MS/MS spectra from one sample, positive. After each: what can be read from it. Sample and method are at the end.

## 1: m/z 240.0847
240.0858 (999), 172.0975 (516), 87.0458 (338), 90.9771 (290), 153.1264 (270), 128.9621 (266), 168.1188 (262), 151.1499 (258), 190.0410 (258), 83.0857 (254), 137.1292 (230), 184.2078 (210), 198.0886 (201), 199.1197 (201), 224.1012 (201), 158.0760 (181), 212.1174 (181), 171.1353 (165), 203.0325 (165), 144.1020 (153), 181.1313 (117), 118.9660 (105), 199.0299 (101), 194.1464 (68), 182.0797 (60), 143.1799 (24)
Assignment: Best ion formula, uncertain: C9H15NNaO5+. Another ion of the same compound would help confirm this. Some main peaks are unassigned, so the spectrum may be mixed. tR 527 s.

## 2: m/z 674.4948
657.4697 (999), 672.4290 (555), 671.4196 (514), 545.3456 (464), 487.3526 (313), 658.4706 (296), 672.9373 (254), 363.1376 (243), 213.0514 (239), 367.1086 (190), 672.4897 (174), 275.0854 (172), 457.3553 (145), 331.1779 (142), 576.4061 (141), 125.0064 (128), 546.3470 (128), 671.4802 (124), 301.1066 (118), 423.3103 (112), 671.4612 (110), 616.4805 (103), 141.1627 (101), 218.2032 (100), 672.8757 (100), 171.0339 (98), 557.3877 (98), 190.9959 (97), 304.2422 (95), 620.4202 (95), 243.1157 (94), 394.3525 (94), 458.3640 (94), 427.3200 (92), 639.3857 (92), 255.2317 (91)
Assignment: Precursor loses NH3 to 657.4697. Fragments with one fitting formula: 141.1627 C10H21+. Formula: undetermined. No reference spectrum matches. tR 515 s.

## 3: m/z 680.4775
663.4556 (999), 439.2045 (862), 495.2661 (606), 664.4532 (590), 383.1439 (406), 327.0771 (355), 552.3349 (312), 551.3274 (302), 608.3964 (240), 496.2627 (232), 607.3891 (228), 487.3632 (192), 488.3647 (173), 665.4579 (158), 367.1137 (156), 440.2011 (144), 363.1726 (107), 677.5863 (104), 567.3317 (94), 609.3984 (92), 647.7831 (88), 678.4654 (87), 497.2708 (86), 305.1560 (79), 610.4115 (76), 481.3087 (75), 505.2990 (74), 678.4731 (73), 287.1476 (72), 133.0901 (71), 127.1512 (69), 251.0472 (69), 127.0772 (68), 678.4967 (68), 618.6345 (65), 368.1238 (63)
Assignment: Best ion formula, uncertain: C42H67NO4P+. Class: Organic phosphoric acids and derivatives. tR 529 s.
Assigned peaks: 251.0472 C12H12O4P+; 327.0771 C18H16O4P+; 439.2045 C26H32O4P+; 440.2011 C25H31NO4P+; 495.2661 C30H40O4P+; 496.2627 C29H39NO4P+; 551.3274 C34H48O4P+; 552.3349 C34H49O4P+•; 607.3891 C38H56O4P+ (loss of C4H11N); 608.3964 C38H57O4P+•; 663.4556 C42H64O4P+ (loss of NH3); 664.4532 C41H63NO4P+ (loss of CH4)

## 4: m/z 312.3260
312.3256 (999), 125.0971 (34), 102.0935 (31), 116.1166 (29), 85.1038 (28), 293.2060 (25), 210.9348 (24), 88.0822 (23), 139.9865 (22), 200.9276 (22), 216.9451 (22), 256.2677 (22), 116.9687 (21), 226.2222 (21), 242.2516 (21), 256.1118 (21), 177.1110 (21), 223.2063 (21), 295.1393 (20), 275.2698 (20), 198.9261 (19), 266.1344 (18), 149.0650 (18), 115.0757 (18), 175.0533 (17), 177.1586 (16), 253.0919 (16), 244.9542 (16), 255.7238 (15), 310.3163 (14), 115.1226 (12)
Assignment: Best ion formula, uncertain: C20H42NO+. tR 516 s.

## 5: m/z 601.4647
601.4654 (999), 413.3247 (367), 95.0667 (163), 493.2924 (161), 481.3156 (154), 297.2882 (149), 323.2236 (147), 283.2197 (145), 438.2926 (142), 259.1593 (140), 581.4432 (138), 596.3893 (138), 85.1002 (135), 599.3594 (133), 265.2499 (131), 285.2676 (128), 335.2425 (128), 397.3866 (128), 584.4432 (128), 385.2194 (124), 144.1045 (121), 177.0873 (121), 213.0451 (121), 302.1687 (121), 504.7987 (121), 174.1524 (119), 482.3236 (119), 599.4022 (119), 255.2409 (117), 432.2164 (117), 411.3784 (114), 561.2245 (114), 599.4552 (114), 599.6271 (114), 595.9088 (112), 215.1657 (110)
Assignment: The ion is C32H66NaO8+. Another ion of the same compound would help confirm this. tR 531 s.

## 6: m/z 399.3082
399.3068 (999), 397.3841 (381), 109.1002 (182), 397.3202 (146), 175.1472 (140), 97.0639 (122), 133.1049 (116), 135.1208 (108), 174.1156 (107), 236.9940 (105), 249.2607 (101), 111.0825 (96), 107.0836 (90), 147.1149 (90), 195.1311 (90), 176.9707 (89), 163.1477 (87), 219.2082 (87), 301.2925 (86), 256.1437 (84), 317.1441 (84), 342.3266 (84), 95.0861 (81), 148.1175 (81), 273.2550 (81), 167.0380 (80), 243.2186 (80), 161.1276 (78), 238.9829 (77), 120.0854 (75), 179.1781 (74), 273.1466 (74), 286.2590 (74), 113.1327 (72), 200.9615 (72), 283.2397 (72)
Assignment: Fragments with one fitting formula: 163.1477 C12H19+, 113.1327 C8H17+, 95.0861 C7H11+. Formula: undetermined. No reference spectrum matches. tR 514 s.

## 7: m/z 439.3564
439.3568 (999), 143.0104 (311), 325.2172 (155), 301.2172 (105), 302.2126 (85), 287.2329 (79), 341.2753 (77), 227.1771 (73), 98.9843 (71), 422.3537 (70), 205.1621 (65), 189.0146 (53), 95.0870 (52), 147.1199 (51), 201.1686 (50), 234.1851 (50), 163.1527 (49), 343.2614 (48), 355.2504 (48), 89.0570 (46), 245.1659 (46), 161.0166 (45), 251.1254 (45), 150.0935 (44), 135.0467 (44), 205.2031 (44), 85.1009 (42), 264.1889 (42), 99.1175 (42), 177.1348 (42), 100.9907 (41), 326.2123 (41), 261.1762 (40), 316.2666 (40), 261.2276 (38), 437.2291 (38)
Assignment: Best ion formula, uncertain: C30H47O2+. A better scan would help confirm this. tR 515 s.

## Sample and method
Species: Homo sapiens
Acquired on: maXis
Preparation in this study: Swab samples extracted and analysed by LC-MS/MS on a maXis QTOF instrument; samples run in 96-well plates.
Material: skin of right hand
Title: Amazon skin and environmental samples
